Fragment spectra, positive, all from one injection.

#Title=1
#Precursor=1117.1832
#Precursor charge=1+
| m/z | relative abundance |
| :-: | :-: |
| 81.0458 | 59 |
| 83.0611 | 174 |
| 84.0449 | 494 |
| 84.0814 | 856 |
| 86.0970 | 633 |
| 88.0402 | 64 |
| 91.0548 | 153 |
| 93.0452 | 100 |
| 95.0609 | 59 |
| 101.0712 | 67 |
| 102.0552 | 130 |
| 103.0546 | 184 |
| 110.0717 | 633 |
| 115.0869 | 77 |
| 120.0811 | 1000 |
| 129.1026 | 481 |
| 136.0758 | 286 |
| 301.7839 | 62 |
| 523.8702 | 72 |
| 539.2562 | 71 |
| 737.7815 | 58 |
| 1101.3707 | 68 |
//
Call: Small ions: 120.0811 C8H10N+, 115.0869 C5H11N2O+, 110.0717 C5H8N3+, 103.0546 C8H7+, 102.0552 C4H8NO2+, 101.0712 C4H9N2O+, 95.0609 C5H7N2+, 93.0452 C5H5N2+, 91.0548 C7H7+, 88.0402 C3H6NO2+, 86.0970 C5H12N+, 84.0814 C5H10N+, 84.0449 C4H6NO+, 83.0611 C4H7N2+. Observed at 362 s.

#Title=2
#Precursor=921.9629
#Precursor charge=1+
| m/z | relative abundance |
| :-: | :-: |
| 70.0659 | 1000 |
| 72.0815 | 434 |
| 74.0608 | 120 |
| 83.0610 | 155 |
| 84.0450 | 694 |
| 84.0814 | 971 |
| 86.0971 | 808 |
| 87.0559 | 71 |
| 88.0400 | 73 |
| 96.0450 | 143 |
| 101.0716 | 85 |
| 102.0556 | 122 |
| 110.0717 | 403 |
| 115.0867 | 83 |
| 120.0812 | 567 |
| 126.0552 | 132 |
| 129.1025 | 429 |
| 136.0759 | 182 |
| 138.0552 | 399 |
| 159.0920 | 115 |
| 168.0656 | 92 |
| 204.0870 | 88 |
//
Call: Small ions: 159.0920 C10H11N2+, 120.0812 C8H10N+, 115.0867 C5H11N2O+, 110.0717 C5H8N3+, 102.0556 C4H8NO2+, 101.0716 C4H9N2O+, 96.0450 C5H6NO+, 88.0400 C3H6NO2+, 87.0559 C3H7N2O+, 86.0971 C5H12N+, 84.0814 C5H10N+, 84.0450 C4H6NO+, 83.0610 C4H7N2+, 74.0608 C3H8NO+, 72.0815 C4H10N+, 70.0659 C4H8N+. Observed at 154 s.

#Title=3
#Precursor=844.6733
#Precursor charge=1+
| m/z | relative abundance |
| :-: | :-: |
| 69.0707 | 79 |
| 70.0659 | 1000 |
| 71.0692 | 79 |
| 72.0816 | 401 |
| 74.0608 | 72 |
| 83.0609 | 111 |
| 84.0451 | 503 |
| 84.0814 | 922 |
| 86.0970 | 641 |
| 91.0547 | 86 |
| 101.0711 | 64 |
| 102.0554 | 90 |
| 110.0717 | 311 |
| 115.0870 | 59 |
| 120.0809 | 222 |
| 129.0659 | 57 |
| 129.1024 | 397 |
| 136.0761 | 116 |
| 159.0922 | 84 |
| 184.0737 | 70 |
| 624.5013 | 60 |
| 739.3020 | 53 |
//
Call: Small ions: 159.0922 C10H11N2+, 136.0761 C8H10NO+, 129.0659 C5H9N2O2+, 120.0809 C8H10N+, 115.0870 C5H11N2O+, 110.0717 C5H8N3+, 102.0554 C4H8NO2+, 101.0711 C4H9N2O+, 91.0547 C7H7+, 86.0970 C5H12N+, 84.0814 C5H10N+, 84.0451 C4H6NO+, 83.0609 C4H7N2+, 74.0608 C3H8NO+, 72.0816 C4H10N+, 70.0659 C4H8N+, 69.0707 C5H9+. Observed at 157 s.

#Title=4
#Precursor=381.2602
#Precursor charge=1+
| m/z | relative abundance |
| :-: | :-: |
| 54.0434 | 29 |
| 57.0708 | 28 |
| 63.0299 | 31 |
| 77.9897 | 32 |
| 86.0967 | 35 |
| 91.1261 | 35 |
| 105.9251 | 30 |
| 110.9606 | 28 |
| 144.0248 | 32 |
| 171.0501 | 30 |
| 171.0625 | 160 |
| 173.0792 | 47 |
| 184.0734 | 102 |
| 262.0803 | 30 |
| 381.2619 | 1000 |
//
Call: Small ions: 86.0967 C5H12N+, 57.0708 C4H9+. Observed at 255 s.

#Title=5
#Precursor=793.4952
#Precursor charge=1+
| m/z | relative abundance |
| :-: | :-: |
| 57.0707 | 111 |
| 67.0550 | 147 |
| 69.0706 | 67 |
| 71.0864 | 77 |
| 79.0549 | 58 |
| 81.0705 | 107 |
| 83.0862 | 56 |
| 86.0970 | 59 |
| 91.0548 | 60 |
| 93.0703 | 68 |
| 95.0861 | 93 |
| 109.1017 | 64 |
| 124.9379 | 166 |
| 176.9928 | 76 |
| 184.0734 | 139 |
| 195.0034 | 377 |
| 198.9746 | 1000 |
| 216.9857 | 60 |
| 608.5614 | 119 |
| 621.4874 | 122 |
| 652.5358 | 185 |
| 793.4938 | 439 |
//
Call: Small ions: 109.1017 C8H13+, 95.0861 C7H11+, 93.0703 C7H9+, 91.0548 C7H7+, 86.0970 C5H12N+, 83.0862 C6H11+, 81.0705 C6H9+, 79.0549 C6H7+, 71.0864 C5H11+, 69.0706 C5H9+, 67.0550 C5H7+, 57.0707 C4H9+. Observed at 334 s.

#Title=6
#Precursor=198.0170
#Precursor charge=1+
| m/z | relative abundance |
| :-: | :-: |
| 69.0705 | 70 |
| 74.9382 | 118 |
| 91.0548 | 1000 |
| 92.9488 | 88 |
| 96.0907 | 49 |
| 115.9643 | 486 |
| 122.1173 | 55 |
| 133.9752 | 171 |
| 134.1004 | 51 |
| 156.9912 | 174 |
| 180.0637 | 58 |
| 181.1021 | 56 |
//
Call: Unassigned. Observed at 197 s.

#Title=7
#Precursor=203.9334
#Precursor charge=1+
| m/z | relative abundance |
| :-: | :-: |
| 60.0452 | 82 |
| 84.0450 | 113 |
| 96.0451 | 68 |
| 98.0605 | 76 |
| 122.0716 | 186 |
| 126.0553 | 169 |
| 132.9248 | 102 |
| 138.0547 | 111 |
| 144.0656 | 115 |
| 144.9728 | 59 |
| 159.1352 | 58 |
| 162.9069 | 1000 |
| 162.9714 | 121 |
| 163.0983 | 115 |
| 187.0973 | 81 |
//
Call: Unknown. Observed at 335 s.

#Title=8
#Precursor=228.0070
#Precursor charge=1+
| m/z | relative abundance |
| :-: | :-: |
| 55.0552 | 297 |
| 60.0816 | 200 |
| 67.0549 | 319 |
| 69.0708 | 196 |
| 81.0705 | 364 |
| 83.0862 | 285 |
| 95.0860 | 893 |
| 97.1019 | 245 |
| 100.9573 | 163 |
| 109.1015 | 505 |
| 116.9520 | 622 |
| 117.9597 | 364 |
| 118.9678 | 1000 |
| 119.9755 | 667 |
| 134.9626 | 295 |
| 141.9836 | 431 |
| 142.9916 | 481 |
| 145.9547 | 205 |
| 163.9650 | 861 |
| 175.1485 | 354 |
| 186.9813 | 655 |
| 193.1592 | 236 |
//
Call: No annotation. Observed at 227 s.

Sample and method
Acquired on: Q Exactive Plus
Study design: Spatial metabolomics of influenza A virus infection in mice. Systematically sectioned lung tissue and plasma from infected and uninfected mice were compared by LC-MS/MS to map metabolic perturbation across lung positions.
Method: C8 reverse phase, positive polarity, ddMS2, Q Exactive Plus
Run type: blank
Study: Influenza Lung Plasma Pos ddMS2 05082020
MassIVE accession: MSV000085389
